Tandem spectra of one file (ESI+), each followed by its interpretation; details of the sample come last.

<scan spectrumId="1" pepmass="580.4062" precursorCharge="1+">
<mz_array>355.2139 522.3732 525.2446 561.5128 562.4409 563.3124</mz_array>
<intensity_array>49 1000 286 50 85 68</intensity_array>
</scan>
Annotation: Tentative composition C28H59N3O7P+. A better scan would help confirm this. tR 471 s.

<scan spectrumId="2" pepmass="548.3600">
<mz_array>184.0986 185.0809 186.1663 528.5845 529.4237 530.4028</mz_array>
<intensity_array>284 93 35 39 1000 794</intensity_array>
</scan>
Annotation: Tentative composition C28H53NO7P+. What was isolated is the M+2 isotope of that ion. tR 439 s.

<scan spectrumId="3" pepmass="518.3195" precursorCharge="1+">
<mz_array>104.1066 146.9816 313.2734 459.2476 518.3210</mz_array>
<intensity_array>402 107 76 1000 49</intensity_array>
<ann>"C5H14NO+" "C2H5NaO4P+" "C19H37O3+" "C21H41NaO7P+ loss of C3H9N" "C24H50NNaO7P+ precursor"</ann>
</scan>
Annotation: Probably LPC 16:0, C24H50NO7P, as [M+Na]+. tR 453 s.

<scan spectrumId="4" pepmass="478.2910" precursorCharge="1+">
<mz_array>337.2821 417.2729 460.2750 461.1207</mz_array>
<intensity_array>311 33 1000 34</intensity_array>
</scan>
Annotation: Composition C23H45NO7P+; not identified further. A better scan would help confirm this. tR 431 s.

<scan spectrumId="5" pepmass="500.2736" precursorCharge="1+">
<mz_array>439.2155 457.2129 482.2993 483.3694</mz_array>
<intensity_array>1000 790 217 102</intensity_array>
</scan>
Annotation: Composition C23H44NNaO7P+; not identified further. A better scan would help confirm this. Some main peaks are unassigned, so the spectrum may be mixed. tR 428 s.

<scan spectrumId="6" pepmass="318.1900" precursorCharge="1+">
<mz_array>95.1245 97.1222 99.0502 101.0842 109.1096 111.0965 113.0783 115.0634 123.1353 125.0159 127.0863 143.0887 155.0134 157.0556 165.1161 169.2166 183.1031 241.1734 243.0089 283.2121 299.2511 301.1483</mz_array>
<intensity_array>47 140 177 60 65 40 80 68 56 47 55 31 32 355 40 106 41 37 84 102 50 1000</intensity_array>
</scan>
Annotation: Composition C15H28NO6+; not identified further. A better scan would help confirm this. Some main peaks are unassigned, so the spectrum may be mixed. tR 426 s.

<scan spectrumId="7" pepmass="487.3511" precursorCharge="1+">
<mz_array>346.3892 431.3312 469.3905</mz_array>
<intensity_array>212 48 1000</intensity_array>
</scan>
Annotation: Tentative composition C29H47N2O4+. A better scan would help confirm this. Some main peaks are unassigned, so the spectrum may be mixed. tR 488 s.

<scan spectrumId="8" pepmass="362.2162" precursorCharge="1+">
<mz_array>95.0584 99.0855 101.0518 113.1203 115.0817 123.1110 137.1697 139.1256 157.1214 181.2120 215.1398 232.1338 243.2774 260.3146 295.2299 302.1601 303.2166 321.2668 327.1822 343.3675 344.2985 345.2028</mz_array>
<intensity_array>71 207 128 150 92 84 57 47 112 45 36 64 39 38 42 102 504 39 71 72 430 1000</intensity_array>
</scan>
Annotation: Composition C17H32NO7+; not identified further. A better scan would help confirm this. tR 502 s.

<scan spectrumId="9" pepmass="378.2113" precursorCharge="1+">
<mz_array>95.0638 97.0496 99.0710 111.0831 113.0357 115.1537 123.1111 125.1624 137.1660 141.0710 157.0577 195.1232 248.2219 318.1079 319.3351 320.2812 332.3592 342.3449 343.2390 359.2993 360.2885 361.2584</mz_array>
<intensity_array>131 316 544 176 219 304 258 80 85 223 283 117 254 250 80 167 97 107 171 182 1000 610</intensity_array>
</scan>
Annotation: Unknown. tR 442 s.

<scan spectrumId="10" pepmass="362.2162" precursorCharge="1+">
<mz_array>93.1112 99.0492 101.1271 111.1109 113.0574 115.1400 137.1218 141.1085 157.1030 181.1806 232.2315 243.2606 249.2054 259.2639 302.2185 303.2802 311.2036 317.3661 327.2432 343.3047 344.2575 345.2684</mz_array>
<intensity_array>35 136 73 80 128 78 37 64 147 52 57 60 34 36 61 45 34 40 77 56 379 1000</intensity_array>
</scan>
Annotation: Composition C17H32NO7+; not identified further. A better scan would help confirm this. tR 448 s.

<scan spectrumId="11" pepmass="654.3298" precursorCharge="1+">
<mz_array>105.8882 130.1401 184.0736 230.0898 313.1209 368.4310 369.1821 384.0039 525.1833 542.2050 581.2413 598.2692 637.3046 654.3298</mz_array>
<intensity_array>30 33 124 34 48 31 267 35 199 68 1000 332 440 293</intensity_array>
<ann>"" "" "C5H15NO4P+" "" "C22H17O2+" "" "C19H30O5P+" "" "" "C25H38NO8P2+ loss of C8H16" "C29H43O8P2+ loss of C4H11N" "C29H46NO8P2+ loss of C4H8" "C33H51O8P2+ loss of NH3" "C33H54NO8P2+ precursor"</ann>
</scan>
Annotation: Tentative composition C33H54NO8P2+. A better scan would help confirm this. tR 475 s.

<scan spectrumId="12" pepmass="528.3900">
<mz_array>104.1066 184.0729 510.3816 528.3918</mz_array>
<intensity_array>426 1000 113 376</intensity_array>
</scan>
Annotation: Losses from the precursor: H2O to 510.3816. Low-mass fragments fit 104.1066 C5H14NO+. Often a marker: 104.1066 (choline); isomers are possible. tR 465 s.

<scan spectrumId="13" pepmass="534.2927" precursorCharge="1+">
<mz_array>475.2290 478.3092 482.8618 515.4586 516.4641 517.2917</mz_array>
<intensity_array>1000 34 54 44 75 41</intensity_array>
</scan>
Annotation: Composition C24H50KNO7P+; not identified further. A better scan would help confirm this. Some main peaks are unassigned, so the spectrum may be mixed. tR 461 s.

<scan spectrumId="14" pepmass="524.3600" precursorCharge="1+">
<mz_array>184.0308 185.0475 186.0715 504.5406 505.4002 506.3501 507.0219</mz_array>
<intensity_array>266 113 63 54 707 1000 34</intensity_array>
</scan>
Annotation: Composition C26H53NO7P+; not identified further. What was isolated is the M+2 isotope of that ion. tR 467 s.

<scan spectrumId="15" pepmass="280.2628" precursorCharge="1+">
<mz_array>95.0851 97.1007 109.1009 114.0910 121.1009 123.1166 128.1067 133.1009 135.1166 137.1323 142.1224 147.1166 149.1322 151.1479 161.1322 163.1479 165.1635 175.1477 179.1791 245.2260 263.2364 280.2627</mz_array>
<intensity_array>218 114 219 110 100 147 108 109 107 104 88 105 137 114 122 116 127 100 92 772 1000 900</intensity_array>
<ann>"C7H11+ loss of C11H23NO" "C7H13+ loss of C11H21NO" "C8H13+ loss of C10H21NO" "C6H12NO+ loss of C12H22" "C9H13+ loss of C9H21NO" "C9H15+ loss of C9H19NO" "C7H14NO+ loss of C11H20" "C10H13+ loss of C8H21NO" "C10H15+ loss of C8H19NO" "C10H17+ loss of C8H17NO" "C8H16NO+ loss of C10H18" "C11H15+ loss of C7H19NO" "C11H17+ loss of C7H17NO" "C11H19+ loss of C7H15NO" "" "C12H19+ loss of C6H15NO" "C12H21+ loss of C6H13NO" "" "C13H23+ loss of C5H11NO" "C18H29+ loss of H2O + NH3" "C18H31O+ loss of NH3" "C18H34NO+ precursor"</ann>
</scan>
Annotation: A weak lead: FA 18:2 amide, C18H33NO, [M+H]+. tR 501 s.

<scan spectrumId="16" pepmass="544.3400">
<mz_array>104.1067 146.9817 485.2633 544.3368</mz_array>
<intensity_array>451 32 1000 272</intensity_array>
<ann>"C5H14NO+" "" "C25H42O7P+ loss of C3H9N" "C28H51NO7P+ precursor"</ann>
</scan>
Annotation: Probably LPC 20:4, C28H50NO7P, as [M+H]+. tR 466 s.

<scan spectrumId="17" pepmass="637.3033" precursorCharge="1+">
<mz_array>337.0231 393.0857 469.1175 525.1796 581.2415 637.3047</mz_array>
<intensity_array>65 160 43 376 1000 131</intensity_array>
<ann>"C11H15O8P2+" "C15H23O8P2+" "C21H27O8P2+ loss of C12H24" "C25H35O8P2+ loss of C8H16" "C29H43O8P2+ loss of C4H8" "C33H51O8P2+ precursor"</ann>
</scan>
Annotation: Tentative composition C33H51O8P2+. Another ion of the same compound would help confirm this. tR 475 s.

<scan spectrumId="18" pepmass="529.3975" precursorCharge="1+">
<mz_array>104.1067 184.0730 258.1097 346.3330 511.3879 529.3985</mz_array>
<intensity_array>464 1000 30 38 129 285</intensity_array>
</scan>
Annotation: Losses from the precursor: H2O to 511.3879. Formula candidates: C32H53N2O4+ (score 0.78, explains 89%); C25H58N2O7P+ (score 0.20, explains 96%). If right, neutral C32H52N2O4, [M+H]+. Assuming C32H53N2O4+: main product ions: 511.3879 C32H51N2O3+, 104.1067 C5H14NO+. tR 462 s.

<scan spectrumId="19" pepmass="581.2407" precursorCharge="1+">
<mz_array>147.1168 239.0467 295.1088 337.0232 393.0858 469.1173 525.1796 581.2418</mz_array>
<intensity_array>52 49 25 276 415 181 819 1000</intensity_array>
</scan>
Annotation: Losses from the precursor: C4H8 to 525.1796. Low-mass fragments fit 147.1168 C11H15+. Formula candidates: C29H43O8P2+ (score 0.20, explains 100%). tR 479 s.

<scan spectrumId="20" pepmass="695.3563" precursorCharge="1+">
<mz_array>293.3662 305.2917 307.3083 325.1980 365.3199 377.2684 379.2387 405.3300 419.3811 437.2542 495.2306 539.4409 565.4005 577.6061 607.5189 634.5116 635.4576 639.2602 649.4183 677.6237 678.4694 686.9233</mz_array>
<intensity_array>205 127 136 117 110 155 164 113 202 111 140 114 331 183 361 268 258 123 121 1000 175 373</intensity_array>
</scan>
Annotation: Tentative composition C35H57N2O8P2+. Another ion of the same compound would help confirm this. tR 485 s.

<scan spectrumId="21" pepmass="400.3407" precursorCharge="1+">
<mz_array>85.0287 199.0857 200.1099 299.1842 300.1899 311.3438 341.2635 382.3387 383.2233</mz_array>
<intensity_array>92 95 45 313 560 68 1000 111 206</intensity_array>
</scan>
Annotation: Composition C23H46NO4+; not identified further. tR 440 s.

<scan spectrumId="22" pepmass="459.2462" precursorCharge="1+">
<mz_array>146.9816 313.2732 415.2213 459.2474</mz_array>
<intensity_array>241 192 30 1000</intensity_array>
<ann>"C2H5NaO4P+" "C19H37O3+ loss of C2H4NaO4P" "C19H37NaO6P+ loss of C2H4O" "C21H41NaO7P+ precursor"</ann>
</scan>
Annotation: [M+Na]+ of C21H41O7P; a weak lead is C=COP(=O)(O)OCC(O)COC(=O)CCCCCCCCCCCCCCC or something close to it. Likely class: Glycerophospholipids. tR 457 s.
Possible structures for C21H41O7P [M+Na]+ (probability): C=COP(=O)(O)OCC(O)COC(=O)CCCCCCCCCCCCCCC, p=0.25 | CCCCCCCCCCCCCCCC(=O)OCC(O)COP1(=O)OCCO1 (in silico), p=0.10 | other, p=0.65

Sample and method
MS platform: LTQ Velos ETD
Study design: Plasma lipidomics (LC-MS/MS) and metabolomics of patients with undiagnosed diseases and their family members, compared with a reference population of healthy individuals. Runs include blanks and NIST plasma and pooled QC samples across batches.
Method: LC-MS/MS lipidomics, positive mode
Run type: pooled QC
Study: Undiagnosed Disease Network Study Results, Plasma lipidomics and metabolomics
